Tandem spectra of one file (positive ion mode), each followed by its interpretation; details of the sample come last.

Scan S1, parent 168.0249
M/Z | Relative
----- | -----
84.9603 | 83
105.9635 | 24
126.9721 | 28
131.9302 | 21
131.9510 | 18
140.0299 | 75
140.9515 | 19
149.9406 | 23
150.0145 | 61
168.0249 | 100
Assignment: Tentative composition C4H11NO2PS+. Elutes at 0.7 min.

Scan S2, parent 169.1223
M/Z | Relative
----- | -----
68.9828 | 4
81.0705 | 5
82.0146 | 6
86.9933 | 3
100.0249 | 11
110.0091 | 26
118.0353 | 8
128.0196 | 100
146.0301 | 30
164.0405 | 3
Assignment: C10H17O2+; most likely C10H16O2 as [M+H]+. No structure assigned. Some main peaks are unassigned, so the spectrum may be mixed. Elutes at 1.2 min.

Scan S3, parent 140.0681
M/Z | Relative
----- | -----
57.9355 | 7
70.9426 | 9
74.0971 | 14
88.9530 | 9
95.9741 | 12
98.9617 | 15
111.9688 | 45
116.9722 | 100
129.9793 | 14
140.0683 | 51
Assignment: Likely inorganic or metal-containing ion. Elutes at 2.4 min.

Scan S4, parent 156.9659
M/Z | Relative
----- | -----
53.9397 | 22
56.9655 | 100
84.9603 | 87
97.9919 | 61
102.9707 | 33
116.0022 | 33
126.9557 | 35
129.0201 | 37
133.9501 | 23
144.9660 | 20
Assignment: Likely inorganic or metal-containing ion. A better scan would help confirm this. Elutes at 2.6 min.

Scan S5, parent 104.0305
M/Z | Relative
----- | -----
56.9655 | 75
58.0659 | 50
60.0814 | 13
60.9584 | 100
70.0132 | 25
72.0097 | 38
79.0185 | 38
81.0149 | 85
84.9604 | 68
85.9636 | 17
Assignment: No annotation. Elutes at 2.6 min.

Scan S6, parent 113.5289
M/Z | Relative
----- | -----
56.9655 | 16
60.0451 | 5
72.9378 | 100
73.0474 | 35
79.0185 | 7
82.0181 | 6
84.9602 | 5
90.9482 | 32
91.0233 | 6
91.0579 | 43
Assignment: No confident match or formula. Elutes at 2.7 min.

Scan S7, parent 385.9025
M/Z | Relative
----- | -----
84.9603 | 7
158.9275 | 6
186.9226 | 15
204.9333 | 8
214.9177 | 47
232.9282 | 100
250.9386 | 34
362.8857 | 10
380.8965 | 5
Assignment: Likely inorganic or metal-containing ion. Elutes at 2.7 min.

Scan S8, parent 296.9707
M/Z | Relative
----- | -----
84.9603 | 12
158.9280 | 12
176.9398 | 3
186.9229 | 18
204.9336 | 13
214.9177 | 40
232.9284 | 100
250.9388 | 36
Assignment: Likely inorganic or metal-containing ion. Elutes at 2.7 min.

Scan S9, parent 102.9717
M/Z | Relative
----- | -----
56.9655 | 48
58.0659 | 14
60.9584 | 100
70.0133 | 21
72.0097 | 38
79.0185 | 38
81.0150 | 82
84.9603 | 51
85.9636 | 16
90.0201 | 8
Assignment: Mass differences fit H2O to 84.9603, CH2O2 to 56.9655. Elutes at 2.7 min.

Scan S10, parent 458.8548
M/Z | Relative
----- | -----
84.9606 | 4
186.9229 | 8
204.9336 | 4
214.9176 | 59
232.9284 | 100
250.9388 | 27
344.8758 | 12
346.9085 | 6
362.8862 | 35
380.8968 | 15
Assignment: Likely inorganic or metal-containing ion. Elutes at 2.7 min.

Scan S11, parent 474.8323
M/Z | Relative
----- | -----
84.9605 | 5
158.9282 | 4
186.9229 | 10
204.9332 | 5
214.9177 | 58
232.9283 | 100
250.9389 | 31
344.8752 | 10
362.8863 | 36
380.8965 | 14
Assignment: Likely inorganic or metal-containing ion. Elutes at 2.7 min.

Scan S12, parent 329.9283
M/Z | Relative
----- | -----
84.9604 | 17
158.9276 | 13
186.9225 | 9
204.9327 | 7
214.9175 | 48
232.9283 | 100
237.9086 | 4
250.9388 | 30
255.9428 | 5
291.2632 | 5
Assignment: Likely inorganic or metal-containing ion. Elutes at 2.7 min.

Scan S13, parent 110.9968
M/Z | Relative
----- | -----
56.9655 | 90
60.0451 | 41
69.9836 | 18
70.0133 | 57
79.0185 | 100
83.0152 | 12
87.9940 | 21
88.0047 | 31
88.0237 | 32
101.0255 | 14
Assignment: Mass differences fit 3 H2O to 56.9655. Elutes at 2.7 min.

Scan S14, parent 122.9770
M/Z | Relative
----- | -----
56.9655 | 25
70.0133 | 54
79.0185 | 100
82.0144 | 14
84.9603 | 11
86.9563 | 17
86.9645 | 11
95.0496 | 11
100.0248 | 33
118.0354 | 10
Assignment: Mass differences fit 2 H2O to 86.9563. Elutes at 2.7 min.

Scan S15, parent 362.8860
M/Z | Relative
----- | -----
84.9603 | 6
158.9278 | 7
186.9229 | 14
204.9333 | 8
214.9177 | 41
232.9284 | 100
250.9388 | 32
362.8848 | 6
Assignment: Likely inorganic or metal-containing ion. Elutes at 2.8 min.

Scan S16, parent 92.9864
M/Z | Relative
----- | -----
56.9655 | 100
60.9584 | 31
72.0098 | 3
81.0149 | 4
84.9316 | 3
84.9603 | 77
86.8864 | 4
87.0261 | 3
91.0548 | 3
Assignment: Likely inorganic or metal-containing ion. Elutes at 2.8 min.

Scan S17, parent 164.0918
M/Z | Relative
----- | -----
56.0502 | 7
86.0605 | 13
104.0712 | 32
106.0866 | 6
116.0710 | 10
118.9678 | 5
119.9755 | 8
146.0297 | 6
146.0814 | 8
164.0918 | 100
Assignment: C6H14NO4+; most likely C6H13NO4 as [M+H]+. No structure assigned. A better scan would help confirm this. Elutes at 3.0 min.
Peak assignments: 164.0918: C6H14NO4+ (precursor); 146.0814: C6H12NO3+ (H2O lost); 116.0710: C5H10NO2+ (CH4O2 lost); 106.0866: C4H12NO2+ (C2H2O2 lost); 104.0712: C4H10NO2+ (C2H4O2 lost); 86.0605: C4H8NO+ (C2H6O3 lost); 56.0502: C3H6N+

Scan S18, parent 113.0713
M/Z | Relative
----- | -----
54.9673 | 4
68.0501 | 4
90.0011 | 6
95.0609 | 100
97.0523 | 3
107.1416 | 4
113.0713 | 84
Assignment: Tentative composition C5H9N2O+. Elutes at 3.0 min.
Structure candidates for C5H8N2O [M+H]+, most likely first: (1-Methyl-1H-imidazol-2-yl)methanol, Cn1ccnc1CO, p=0.17; none of these, p=0.83
Peak assignments: 113.0713: C5H9N2O+ (precursor); 95.0609: C5H7N2+ (H2O lost); 68.0501: C4H6N+ (CH3NO lost)

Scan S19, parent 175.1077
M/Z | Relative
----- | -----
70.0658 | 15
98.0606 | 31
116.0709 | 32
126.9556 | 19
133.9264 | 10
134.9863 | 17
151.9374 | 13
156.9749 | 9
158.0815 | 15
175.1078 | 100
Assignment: C7H15N2O3+; most likely C7H14N2O3 as [M+H]+. No structure assigned. Elutes at 3.1 min.
Peak assignments: 175.1078: C7H15N2O3+ (precursor); 158.0815: C7H12NO3+ (NH3 lost); 116.0709: C5H10NO2+ (C2H5NO lost); 98.0606: C5H8NO+ (C2H7NO2 lost); 70.0658: C4H8N+

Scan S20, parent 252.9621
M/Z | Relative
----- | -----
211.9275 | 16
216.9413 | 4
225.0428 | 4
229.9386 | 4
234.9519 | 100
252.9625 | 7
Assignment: Likely inorganic or metal-containing ion. Elutes at 3.2 min.

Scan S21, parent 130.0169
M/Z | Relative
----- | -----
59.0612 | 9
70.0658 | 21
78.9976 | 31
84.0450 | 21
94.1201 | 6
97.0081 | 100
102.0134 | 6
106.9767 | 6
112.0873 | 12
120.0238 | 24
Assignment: Not annotated. Elutes at 3.2 min.

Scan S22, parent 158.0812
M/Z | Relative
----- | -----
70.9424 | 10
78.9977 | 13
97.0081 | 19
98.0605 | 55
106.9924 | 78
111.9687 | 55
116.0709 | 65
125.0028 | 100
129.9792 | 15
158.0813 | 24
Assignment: The ion is C7H12NO3+. A better scan would help confirm this. Some main peaks are unassigned, so the spectrum may be mixed. Elutes at 3.2 min.

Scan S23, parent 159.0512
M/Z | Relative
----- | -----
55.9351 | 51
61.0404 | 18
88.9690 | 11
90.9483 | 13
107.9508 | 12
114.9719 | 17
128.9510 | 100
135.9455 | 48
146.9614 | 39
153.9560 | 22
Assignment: C4H7N4O3+; most likely C4H6N4O3 as [M+H]+. No structure assigned. Some main peaks are unassigned, so the spectrum may be mixed. Elutes at 3.3 min.

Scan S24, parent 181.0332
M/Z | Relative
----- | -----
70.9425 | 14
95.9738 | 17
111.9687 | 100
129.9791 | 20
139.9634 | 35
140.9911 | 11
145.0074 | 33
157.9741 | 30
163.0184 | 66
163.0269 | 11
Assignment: Likely inorganic or metal-containing ion. Elutes at 3.4 min.

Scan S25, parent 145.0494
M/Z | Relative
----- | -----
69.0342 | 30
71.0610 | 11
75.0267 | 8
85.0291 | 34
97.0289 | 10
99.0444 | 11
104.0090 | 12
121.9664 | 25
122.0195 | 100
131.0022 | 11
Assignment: Tentative composition C6H9O4+. Some main peaks are unassigned, so the spectrum may be mixed. Elutes at 3.4 min.

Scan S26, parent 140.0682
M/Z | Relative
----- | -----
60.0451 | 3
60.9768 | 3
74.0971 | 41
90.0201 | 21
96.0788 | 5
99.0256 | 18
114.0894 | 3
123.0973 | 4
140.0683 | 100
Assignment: Likely inorganic or metal-containing ion. A better scan would help confirm this. Elutes at 3.6 min.

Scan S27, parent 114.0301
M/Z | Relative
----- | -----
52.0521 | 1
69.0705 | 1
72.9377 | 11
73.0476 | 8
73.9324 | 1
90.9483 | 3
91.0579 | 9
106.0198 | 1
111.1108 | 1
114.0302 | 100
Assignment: Tentative composition C3H4N3O2+. Possibly formed in the source. Elutes at 3.8 min.

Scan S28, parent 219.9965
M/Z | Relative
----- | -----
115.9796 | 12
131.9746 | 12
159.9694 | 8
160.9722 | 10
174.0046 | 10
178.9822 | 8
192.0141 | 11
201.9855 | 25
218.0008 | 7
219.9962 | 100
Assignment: Mass differences fit H2O to 201.9855. Elutes at 3.8 min.

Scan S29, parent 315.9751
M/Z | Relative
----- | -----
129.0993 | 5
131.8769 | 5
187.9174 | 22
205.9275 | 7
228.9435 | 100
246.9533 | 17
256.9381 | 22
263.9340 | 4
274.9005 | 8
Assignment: Likely inorganic or metal-containing ion. Elutes at 3.8 min.

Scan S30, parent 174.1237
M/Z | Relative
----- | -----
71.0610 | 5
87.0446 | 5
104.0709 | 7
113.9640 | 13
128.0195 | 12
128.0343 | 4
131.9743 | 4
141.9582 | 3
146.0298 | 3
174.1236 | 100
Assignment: Tentative composition C7H16N3O2+. The call may need more than this one scan. Elutes at 3.8 min.

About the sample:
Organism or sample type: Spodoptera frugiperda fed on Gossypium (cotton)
Acquired on: Q Exactive
Preparation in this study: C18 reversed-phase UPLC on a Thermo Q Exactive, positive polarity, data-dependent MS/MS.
Material: larval faeces
Method: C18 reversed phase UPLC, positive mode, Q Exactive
Data set: Massive Cotton pos gutcontent faeces
